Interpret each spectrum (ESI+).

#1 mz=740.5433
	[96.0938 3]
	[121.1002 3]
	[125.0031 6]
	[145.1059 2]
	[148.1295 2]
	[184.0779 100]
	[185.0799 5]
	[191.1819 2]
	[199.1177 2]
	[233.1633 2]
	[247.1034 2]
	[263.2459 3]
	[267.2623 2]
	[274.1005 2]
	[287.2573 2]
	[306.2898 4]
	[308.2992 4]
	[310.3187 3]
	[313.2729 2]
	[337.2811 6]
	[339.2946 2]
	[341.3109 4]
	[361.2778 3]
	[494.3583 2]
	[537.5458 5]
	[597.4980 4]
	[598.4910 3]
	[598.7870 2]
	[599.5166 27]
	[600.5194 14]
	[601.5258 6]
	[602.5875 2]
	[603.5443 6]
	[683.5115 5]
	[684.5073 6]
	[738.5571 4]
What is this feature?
Best ion formula, uncertain: C40H79KNO8+. This ion alone may not settle the call. Much of the strong signal is not assigned to this ion. Observed at 700 s.

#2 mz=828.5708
	[109.1015 2]
	[146.9855 41]
	[175.1518 2]
	[184.0780 100]
	[185.0823 6]
	[191.1831 2]
	[206.0598 2]
	[318.1126 2]
	[337.2824 4]
	[338.2810 3]
	[341.3166 3]
	[376.1193 2]
	[385.2849 2]
	[439.2313 2]
	[489.2531 6]
	[490.2483 2]
	[526.3394 3]
	[548.3217 2]
	[623.5206 12]
	[624.5183 5]
	[625.5175 2]
	[642.5349 2]
	[645.5003 49]
	[646.5027 23]
	[646.5756 2]
	[647.5085 9]
	[769.4950 28] <C40H75NaO10P+ loss of C3H9N>
	[770.4975 16] <C39H74NNaO10P+ loss of C4H10>
	[771.5030 7]
	[771.6046 2]
	[808.6047 4]
	[813.6440 2]
	[826.6037 3]
	[828.5696 27] <precursor>
Best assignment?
Best ion formula, uncertain: C43H84NNaO10P+. This ion alone may not settle the call. (p = 0.70). Observed at 699 s.

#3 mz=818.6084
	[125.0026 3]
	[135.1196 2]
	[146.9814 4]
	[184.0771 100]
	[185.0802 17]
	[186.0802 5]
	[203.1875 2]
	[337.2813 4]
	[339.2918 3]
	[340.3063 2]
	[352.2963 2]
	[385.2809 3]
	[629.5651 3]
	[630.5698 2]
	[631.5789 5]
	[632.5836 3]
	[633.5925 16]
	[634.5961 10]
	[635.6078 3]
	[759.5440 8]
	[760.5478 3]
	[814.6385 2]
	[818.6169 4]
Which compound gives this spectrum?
Best ion formula, uncertain: C48H85NO7P+. A better scan would help confirm this. Observed at 698 s.

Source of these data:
Sample origin: Homo sapiens
Instrument: maXis
This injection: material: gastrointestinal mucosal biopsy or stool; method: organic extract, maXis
Data set: Human dataset
Tags: Human, Gastrointestinal tract
